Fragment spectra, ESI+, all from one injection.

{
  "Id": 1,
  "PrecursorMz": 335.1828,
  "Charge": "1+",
  "peaks": [[67.0549, 25, "C5H7+"], [71.0500, 31, "C4H7O+"], [81.0700, 43, "C6H9+"], [85.0655, 34, "C5H9O+"], [87.0449, 26, "C4H7O2+"], [93.0699, 78, "C7H9+"], [95.0500, 39, "C6H7O+"], [95.0856, 55, "C7H11+"], [97.0657, 33, "C6H9O+"], [99.0442, 48, "C5H7O2+"], [107.0500, 26, "C7H7O+"], [107.0853, 63, "C8H11+"], [109.0649, 46, "C7H9O+"], [111.0818, 37, "C7H11O+"], [121.0646, 60, "C8H9O+"], [121.1026, 39, "C9H13+"], [123.0807, 52], [125.0962, 73], [133.1026, 26, "C10H13+"], [135.0818, 31, "C9H11O+"], [137.0615, 28], [139.0771, 39], [143.1084, 37], [149.0962, 45, "C10H13O+ loss of C7H15NaO4"], [151.1137, 28], [209.1201, 36], [271.0882, 31], [335.1822, 1000, "C17H28NaO5+ (precursor)"]]
}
Ion C17H28NaO5+, likely [M+Na]+ of C17H28O5; structure open. This scan alone may not settle the call. Estimated probability 0.74. Elutes at 200 s.

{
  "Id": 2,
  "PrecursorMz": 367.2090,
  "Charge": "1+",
  "peaks": [[59.0495, 444, "C3H7O+"], [71.0494, 363, "C4H7O+"], [81.0699, 372, "C6H9+"], [83.0501, 250, "C5H7O+"], [85.0656, 251, "C5H9O+"], [93.0699, 344, "C7H9+"], [95.0491, 331, "C6H7O+"], [95.0855, 404, "C7H11+"], [97.0646, 285, "C6H9O+"], [99.0439, 1000, "C5H7O2+"], [99.0815, 257, "C6H11O+"], [101.0609, 278, "C5H9O2+"], [107.0867, 403, "C8H11+"], [109.0648, 416, "C7H9O+"], [111.0815, 260, "C7H11O+"], [119.0871, 250], [123.0434, 448, "C7H7O2+"], [123.0806, 365], [125.0978, 228], [133.1030, 235], [135.0821, 262], [149.0979, 245], [165.0931, 354], [181.0518, 217], [183.1039, 275], [225.1100, 278, "C12H17O4+ loss of C8H14O2"], [267.1566, 384, "C15H23O4+ loss of C5H8O2"], [349.2068, 226]]
}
Ion C20H31O6+, likely [M+H]+ of C20H30O6; structure open. Estimated probability 0.80. Elutes at 200 s.

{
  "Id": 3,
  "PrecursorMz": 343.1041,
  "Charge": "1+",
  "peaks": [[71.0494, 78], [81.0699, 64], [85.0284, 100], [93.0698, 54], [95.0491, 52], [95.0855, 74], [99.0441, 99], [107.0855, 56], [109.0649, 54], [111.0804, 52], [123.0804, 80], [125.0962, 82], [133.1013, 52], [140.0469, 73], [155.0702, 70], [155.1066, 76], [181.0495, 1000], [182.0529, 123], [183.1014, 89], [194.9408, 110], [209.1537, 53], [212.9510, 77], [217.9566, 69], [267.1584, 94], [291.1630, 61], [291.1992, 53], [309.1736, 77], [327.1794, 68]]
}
Neutral losses: C6H10O5 to 181.0495. Fragments with one fitting formula: 133.1013 C10H13+, 107.0855 C8H11+, 95.0855 C7H11+, 93.0698 C7H9+, 85.0284 C4H5O2+, 81.0699 C6H9+. Elutes at 198 s.

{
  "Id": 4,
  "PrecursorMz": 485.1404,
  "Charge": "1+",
  "peaks": [[71.0499, 346, "C4H7O+"], [81.0709, 433, "C6H9+"], [83.0500, 450, "C5H7O+"], [95.0500, 366, "C6H7O+"], [95.0865, 391, "C7H11+"], [97.0659, 442, "C6H9O+"], [99.0440, 646, "C5H7O2+"], [107.0867, 498, "C8H11+"], [109.0660, 453, "C7H9O+"], [111.0816, 356, "C7H11O+"], [119.0868, 358, "C9H11+"], [121.0659, 321, "C8H9O+"], [121.1025, 398, "C9H13+"], [123.0821, 438], [125.0962, 877], [127.0769, 417, "C7H11O2+"], [135.0821, 345], [137.0614, 382], [149.0977, 366], [151.0769, 336], [153.0930, 389], [163.0769, 312, "C10H11O2+"], [165.0915, 561, "C10H13O2+"], [167.0721, 314], [183.1018, 778, "C10H15O3+"], [273.0773, 1000, "C15H13O5+"], [287.0929, 369, "C16H15O5+ loss of C7H11NaO5"], [447.3547, 353]]
}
Best ion formula, uncertain: C23H26NaO10+. Another ion of the same compound would help confirm this. Estimated probability 0.85. Elutes at 199 s.

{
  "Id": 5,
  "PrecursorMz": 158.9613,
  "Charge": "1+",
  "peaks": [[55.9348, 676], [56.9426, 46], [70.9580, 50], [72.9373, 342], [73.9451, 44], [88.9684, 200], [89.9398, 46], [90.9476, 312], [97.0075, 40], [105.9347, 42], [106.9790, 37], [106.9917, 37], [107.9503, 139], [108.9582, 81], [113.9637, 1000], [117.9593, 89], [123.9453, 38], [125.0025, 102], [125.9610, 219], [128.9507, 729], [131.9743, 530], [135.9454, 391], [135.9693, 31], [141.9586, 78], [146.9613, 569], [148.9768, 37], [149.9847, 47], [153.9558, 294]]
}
Reads as inorganic or metal-containing ion. Estimated probability 0.80. Elutes at 199 s.

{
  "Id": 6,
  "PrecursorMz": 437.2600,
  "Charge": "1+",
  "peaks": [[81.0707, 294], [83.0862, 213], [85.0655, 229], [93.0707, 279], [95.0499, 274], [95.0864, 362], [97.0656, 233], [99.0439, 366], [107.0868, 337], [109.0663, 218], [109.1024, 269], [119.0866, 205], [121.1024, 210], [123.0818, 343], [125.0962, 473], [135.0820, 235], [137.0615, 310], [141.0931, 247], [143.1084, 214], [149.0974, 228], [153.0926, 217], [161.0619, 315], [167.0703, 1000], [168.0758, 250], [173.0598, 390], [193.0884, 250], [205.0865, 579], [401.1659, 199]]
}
Fragments with one fitting formula: 121.1024 C9H13+, 109.1024 C8H13+, 109.0663 C7H9O+, 107.0868 C8H11+, 95.0864 C7H11+, 93.0707 C7H9+, 83.0862 C6H11+, 81.0707 C6H9+. Elutes at 200 s.

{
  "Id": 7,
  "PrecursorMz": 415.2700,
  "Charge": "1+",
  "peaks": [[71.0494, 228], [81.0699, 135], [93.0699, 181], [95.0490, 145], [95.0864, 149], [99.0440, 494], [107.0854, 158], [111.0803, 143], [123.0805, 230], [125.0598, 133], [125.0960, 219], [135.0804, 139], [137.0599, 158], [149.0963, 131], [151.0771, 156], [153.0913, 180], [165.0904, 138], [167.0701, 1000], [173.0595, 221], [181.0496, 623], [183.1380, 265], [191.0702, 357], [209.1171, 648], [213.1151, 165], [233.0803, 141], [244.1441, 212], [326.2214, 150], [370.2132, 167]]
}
Neutral losses: C2H7N to 370.2132. Fragments with one fitting formula: 95.0864 C7H11+, 93.0699 C7H9+, 81.0699 C6H9+. Elutes at 201 s.

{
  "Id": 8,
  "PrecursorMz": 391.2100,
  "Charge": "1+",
  "peaks": [[57.0703, 120, "C4H9+"], [59.0495, 65, "C3H7O+"], [71.0857, 179, "C5H11+"], [81.0698, 61, "C6H9+"], [85.0647, 56, "C5H9O+"], [93.0697, 70, "C7H9+"], [95.0491, 57, "C6H7O+"], [95.0855, 66, "C7H11+"], [97.0648, 51, "C6H9O+"], [99.0441, 65, "C5H7O2+"], [107.0853, 64, "C8H11+"], [109.0648, 69, "C7H9O+"], [123.0806, 66], [125.0962, 92], [135.0806, 49, "C9H11O+"], [149.0233, 1000, "C8H5O3+"], [149.0595, 87, "C9H9O2+"], [150.0265, 90], [151.0753, 50, "C9H11O2+"], [153.0915, 53, "C9H13O2+"], [161.0594, 49, "C10H9O2+"], [167.0339, 119, "C8H7O4+"], [167.0703, 106, "C9H11O3+"], [181.0493, 88, "C9H9O4+"], [235.0979, 56, "C13H15O4+ loss of C7H17NaO2"], [251.1249, 46, "C12H20NaO4+ loss of C8H12O2"], [357.1926, 46], [391.2108, 329, "C20H32NaO6+ (precursor)"]]
}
Best ion formula, uncertain: C20H32NaO6+. Estimated probability 0.67. Elutes at 202 s.

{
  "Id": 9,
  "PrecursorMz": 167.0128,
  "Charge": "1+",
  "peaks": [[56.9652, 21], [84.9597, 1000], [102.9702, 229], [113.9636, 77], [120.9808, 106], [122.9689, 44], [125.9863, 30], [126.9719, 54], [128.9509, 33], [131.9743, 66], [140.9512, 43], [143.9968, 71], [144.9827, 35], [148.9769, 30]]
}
Reads as inorganic or metal-containing ion. Estimated probability 0.80. Elutes at 199 s.

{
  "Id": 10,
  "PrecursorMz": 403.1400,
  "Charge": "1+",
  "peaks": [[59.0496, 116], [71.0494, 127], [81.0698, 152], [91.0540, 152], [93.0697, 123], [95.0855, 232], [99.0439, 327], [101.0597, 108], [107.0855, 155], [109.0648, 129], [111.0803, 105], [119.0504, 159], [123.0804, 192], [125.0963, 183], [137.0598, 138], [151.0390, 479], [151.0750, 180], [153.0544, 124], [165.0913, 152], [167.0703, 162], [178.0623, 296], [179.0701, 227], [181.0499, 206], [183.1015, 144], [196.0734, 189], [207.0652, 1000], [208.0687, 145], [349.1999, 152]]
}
Formula candidates: C21H23O8+ 0.44. Fragments with one fitting formula: 107.0855 C8H11+, 95.0855 C7H11+, 81.0698 C6H9+, 59.0496 C3H7O+. Elutes at 196 s.

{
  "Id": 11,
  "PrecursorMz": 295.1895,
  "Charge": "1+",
  "peaks": [[71.0493, 188, "C4H7O+"], [81.0708, 176, "C6H9+"], [93.0699, 180, "C7H9+"], [95.0854, 260, "C7H11+"], [97.0657, 150, "C6H9O+ loss of C11H18O3"], [99.0439, 155, "C5H7O2+ loss of C12H20O2"], [99.0814, 124, "C6H11O+ loss of C11H16O3"], [105.0700, 129, "C8H9+ loss of C9H18O4"], [107.0491, 213, "C7H7O+ loss of C10H20O3"], [107.0867, 186, "C8H11+ loss of C9H16O4"], [109.0648, 345, "C7H9O+ loss of C10H18O3"], [111.0804, 265, "C7H11O+ loss of C10H16O3"], [121.1026, 205, "C9H13+ loss of C8H14O4"], [123.0805, 138], [125.0599, 283, "C7H9O2+ loss of C10H18O2"], [127.1117, 293, "C8H15O+ loss of C9H12O3"], [133.0648, 309, "C9H9O+ loss of C8H18O3"], [153.0928, 158], [155.1066, 187, "C9H15O2+ loss of C8H12O2"], [163.1116, 196, "C11H15O+ loss of C6H12O3"], [175.1143, 137], [181.1223, 175, "C11H17O2+ loss of C6H10O2"], [191.1069, 188, "C12H15O2+ loss of C5H12O2"], [209.1172, 1000, "C12H17O3+ loss of C5H10O"], [210.1205, 147], [255.0677, 243], [277.1836, 145], [295.1931, 184, "C17H27O4+ (precursor)"]]
}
Ion C17H27O4+, likely [M+H]+ of C17H26O4; structure open. Estimated probability 0.87. Elutes at 197 s.

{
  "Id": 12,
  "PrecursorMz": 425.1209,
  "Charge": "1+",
  "peaks": [[71.0499, 136, "C4H7O+"], [81.0706, 135, "C6H9+"], [85.0648, 205, "C5H9O+"], [93.0698, 184, "C7H9+"], [95.0491, 188, "C6H7O+"], [95.0854, 156, "C7H11+"], [97.0657, 121, "C6H9O+"], [99.0440, 293, "C5H7O2+"], [107.0492, 202, "C7H7O+"], [107.0856, 167, "C8H11+"], [109.0647, 217, "C7H9O+"], [111.0816, 147, "C7H11O+"], [121.1026, 129, "C9H13+"], [123.0803, 170], [125.0610, 121, "C7H9O2+"], [125.0961, 241], [127.0769, 121, "C7H11O2+"], [135.0804, 165, "C9H11O+"], [137.0975, 122, "C9H13O+"], [149.0980, 152], [151.0769, 131], [153.0909, 268, "C9H13O2+"], [165.0932, 122], [187.0391, 128, "C11H7O3+"], [201.0553, 158, "C12H9O3+"], [230.0548, 1000], [231.0624, 148, "C11H12NaO4+ loss of C10H10O4"], [425.1219, 626, "C21H22NaO8+ (precursor)"]]
}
Best ion formula, uncertain: C21H22NaO8+. Another ion of the same compound would help confirm this. Estimated probability 0.59. Elutes at 196 s.

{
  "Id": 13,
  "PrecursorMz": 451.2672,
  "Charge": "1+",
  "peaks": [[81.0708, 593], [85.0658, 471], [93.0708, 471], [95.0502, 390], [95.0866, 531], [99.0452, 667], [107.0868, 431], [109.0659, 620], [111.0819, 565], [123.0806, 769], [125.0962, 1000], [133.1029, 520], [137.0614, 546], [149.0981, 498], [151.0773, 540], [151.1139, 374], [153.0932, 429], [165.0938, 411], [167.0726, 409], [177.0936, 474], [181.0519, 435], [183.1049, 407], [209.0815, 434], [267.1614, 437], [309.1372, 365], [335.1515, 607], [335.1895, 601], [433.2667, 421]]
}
Fragments with one fitting formula: 111.0819 C7H11O+, 109.0659 C7H9O+, 107.0868 C8H11+, 99.0452 C5H7O2+, 95.0866 C7H11+, 95.0502 C6H7O+, 93.0708 C7H9+, 85.0658 C5H9O+, 81.0708 C6H9+. Elutes at 200 s.

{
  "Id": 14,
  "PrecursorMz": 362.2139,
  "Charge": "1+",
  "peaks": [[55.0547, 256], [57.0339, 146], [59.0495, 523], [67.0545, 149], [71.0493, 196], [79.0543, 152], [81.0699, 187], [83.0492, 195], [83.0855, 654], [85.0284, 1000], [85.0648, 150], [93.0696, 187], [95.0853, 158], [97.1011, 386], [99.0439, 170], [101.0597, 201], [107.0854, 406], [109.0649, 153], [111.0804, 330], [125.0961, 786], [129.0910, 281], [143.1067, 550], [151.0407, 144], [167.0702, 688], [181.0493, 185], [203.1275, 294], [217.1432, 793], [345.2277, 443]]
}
Formula candidates: C17H32NO7+ 0.13. Fragments with one fitting formula: 97.1011 C7H13+, 85.0284 C4H5O2+, 83.0855 C6H11+, 81.0699 C6H9+, 79.0543 C6H7+, 67.0545 C5H7+, 59.0495 C3H7O+, 57.0339 C3H5O+, 55.0547 C4H7+. Elutes at 197 s.

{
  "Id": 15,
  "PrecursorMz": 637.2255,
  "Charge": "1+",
  "peaks": [[59.0500, 17], [81.0704, 19], [95.0496, 25, "C6H7O+"], [105.0707, 16], [107.0499, 36, "C7H7O+"], [123.0813, 22], [125.0972, 20], [131.0501, 16], [137.0610, 30, "C8H9O2+"], [153.0919, 23], [159.0595, 15], [167.0718, 59, "C9H11O3+"], [177.1145, 21], [179.0726, 21], [181.0511, 56, "C9H9O4+"], [189.0946, 16], [193.0891, 18], [262.7251, 16], [344.1762, 33], [410.1347, 27], [425.1284, 87], [426.1306, 25], [440.1443, 596], [441.1474, 190], [447.3587, 18], [468.2571, 23], [571.0529, 16], [637.2249, 1000, "C32H38NaO12+ (precursor)"]]
}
Best ion formula, uncertain: C32H38NaO12+. Class: Furanoid lignans. Estimated probability 0.58. Elutes at 205 s.
Structure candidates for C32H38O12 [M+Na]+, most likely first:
buddlenol C, COc1cc(C(O)C(CO)Oc2c(OC)cc(C3OCC4C(c5cc(OC)c(O)c(OC)c5)OCC34)cc2OC)ccc1O: 0.14
COc1cc(C(O)C(CO)Oc2c(OC)cc(C3OC(c4cc(OC)c(O)c(OC)c4)C4COCC34)cc2OC)ccc1O: 0.07
COc1ccc(C(O)C(CO)Oc2c(OC)cc(C3OCC4C(c5cc(OC)c(O)c(OC)c5)OCC34)cc2OC)cc1O: 0.07
COc1cc(C(O)C(OC)Oc2c(OC)cc(C3OCC4C(c5cc(OC)c(O)c(OC)c5)OCC34)cc2OC)ccc1O: 0.05
COc1cc(C2OCC3C(c4cc(OC)c(OC(CO)C(O)c5cccc(O)c5OC)c(OC)c4)OCC23)cc(OC)c1O: 0.04
none of these: 0.63

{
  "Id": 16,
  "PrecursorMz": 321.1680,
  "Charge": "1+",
  "peaks": [[69.0343, 105, "C4H5O+"], [71.0494, 152, "C4H7O+"], [81.0699, 182, "C6H9+"], [85.0654, 101, "C5H9O+"], [93.0706, 124, "C7H9+"], [95.0490, 156, "C6H7O+"], [95.0863, 145, "C7H11+"], [97.0650, 149, "C6H9O+"], [99.0441, 187, "C5H7O2+"], [107.0855, 174, "C8H11+"], [109.0649, 180, "C7H9O+"], [109.1023, 125, "C8H13+"], [111.0814, 108, "C7H11O+"], [123.0818, 135], [125.0976, 141], [127.1130, 146, "C8H15O+ loss of C8H11NaO4"], [135.0806, 292, "C9H11O+ loss of C7H15NaO4"], [137.0613, 112], [141.0927, 109], [149.0978, 104], [151.0770, 113], [153.0911, 149, "C9H13O2+ loss of C7H13NaO3"], [155.1084, 115], [165.0932, 100], [194.9411, 150], [259.0655, 124], [287.1685, 107], [321.1663, 1000, "C16H26NaO5+ (precursor)"]]
}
Best ion formula, uncertain: C16H26NaO5+. This scan alone may not settle the call. Estimated probability 0.80. Elutes at 203 s.

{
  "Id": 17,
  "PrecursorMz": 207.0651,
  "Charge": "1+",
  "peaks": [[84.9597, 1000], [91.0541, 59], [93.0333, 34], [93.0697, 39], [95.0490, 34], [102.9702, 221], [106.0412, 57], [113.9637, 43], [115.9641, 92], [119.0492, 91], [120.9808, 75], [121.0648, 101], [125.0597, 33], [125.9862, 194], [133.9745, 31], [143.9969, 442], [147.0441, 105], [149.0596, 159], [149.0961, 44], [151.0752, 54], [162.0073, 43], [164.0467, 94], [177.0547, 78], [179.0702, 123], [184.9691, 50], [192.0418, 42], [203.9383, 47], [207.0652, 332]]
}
Best ion formula, uncertain: C11H11O4+. Much of the strong signal is not assigned to this ion. Elutes at 200 s.

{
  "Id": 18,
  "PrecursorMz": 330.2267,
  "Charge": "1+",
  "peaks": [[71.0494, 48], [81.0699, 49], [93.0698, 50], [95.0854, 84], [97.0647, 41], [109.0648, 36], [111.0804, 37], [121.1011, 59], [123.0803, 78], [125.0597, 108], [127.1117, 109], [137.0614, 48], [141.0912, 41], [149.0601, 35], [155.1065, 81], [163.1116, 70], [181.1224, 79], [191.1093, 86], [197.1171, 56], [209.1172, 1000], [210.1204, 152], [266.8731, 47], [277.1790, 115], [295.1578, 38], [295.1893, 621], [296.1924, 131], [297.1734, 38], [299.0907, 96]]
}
Ion C17H32NO5+, likely [M+NH4]+ of C17H28O5; structure open. Much of the strong signal is not assigned to this ion. Elutes at 202 s.

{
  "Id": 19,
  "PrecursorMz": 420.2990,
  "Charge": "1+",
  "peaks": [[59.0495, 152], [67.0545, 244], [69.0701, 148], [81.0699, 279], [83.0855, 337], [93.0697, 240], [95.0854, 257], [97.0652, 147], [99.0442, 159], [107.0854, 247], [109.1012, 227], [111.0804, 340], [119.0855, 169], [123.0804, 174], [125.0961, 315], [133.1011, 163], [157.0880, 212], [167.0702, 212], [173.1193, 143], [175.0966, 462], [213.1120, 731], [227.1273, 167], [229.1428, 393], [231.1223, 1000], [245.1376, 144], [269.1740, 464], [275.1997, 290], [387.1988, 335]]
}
Fragments with one fitting formula: 119.0855 C9H11+, 109.1012 C8H13+, 83.0855 C6H11+, 81.0699 C6H9+, 69.0701 C5H9+, 67.0545 C5H7+, 59.0495 C3H7O+. Elutes at 203 s.

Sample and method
Sample origin: Homo sapiens
Mass spectrometer: Q Exactive
Study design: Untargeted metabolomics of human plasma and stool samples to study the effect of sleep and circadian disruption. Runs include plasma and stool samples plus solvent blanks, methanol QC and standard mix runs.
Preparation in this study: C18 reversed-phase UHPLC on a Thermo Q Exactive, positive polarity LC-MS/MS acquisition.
Method: C18 RP-UHPLC, positive mode, Q Exactive
Material: feces
Data set: ONR HumanStudy
